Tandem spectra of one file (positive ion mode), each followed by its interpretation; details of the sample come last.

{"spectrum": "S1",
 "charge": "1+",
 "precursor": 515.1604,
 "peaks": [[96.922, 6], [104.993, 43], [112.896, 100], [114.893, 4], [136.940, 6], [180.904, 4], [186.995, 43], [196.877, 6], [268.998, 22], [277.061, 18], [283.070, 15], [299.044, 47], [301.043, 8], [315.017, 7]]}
The ion is C16H36KN4O8S2+. This ion alone may not settle the call. Confidence 0.91. RT 16 s. CE 30.
Peak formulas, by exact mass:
- 299.044 C5H16KN4O6S+
- 301.043 C9H17O7S2+

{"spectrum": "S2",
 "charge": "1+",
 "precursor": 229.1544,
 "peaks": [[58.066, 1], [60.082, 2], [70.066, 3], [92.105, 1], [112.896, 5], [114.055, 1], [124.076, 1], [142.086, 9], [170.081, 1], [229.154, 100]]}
[M]+ of C11H21N2O3; best candidate, uncertain: Tmap, CC(C(=O)N1CCCC1C(=O)[O-])[N+](C)(C)C. Confidence 0.69. RT 15 s. CE 30.
Possible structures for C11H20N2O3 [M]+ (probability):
- Tmap, CC(C(=O)N1CCCC1C(=O)[O-])[N+](C)(C)C: 69%
- something else: 31%
Peak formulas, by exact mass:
- 58.066 C3H8N+
- 60.082 C3H10N+
- 70.066 C4H8N+
- 114.055 C5H8NO2+
- 124.076 C7H10NO+
- 142.086 C7H12NO2+ (loss of C4H9NO)
- 170.081 C8H12NO3+ (loss of C3H9N)
- 229.154 C11H21N2O3+ (precursor)

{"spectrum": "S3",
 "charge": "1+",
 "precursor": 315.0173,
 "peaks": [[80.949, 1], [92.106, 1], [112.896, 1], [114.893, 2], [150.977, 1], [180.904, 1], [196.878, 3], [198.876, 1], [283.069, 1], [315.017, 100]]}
Likely inorganic or metal-containing ion. Confidence 0.80. RT 16 s. CE 30.

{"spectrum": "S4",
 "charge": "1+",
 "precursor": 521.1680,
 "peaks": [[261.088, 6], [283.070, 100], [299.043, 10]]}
Not annotated. RT 15 s. CE 30.

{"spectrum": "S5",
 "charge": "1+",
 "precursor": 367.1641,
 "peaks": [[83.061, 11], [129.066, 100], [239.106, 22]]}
Unknown. RT 15 s. CE 30.

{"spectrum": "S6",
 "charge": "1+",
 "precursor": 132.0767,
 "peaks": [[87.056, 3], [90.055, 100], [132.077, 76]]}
[M+H]+ of C4H9N3O2, probably Creatine, CN(CC(=O)O)C(=N)N. Confidence 0.85. RT 15 s. CE 30.
Possible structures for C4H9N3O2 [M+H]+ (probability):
- Creatine, CN(CC(=O)O)C(=N)N: 85%
- something else: 15%
Peak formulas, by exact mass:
- 90.055 C3H8NO2+ (loss of CH2N2)
- 132.077 C4H10N3O2+ (precursor)

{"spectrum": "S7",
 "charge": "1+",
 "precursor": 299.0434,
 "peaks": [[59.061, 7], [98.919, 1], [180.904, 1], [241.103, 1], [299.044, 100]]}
Tentative composition C8H17KN2NaO4S+. This ion alone may not settle the call. Confidence 0.87. RT 15 s. CE 30.
Peak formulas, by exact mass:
- 59.061 C2H7N2+
- 299.044 C8H17KN2NaO4S+ (precursor)

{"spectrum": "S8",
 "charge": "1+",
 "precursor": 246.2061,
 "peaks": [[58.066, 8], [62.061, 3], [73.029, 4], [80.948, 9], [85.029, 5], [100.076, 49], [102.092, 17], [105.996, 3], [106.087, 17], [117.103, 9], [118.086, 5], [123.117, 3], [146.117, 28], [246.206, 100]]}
Tentative composition C13H28NO3+. This ion alone may not settle the call. Confidence 0.72. RT 15 s. CE 30.
Peak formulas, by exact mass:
- 58.066 C3H8N+
- 62.061 C2H8NO+
- 73.029 C3H5O2+
- 85.029 C4H5O2+
- 100.076 C5H10NO+
- 102.092 C5H12NO+
- 106.087 C4H12NO2+
- 118.086 C5H12NO2+
- 123.117 C9H15+
- 146.117 C7H16NO2+
- 246.206 C13H28NO3+ (precursor)

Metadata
Organism: Homo sapiens
Instrument: Thermo Q Exactive Orbitrap
This injection: method: lipidomics, positive mode; extract: MeOH:MeCN:H2O (5:3:2); material: cultured CD34+-derived reticulocytes
Title: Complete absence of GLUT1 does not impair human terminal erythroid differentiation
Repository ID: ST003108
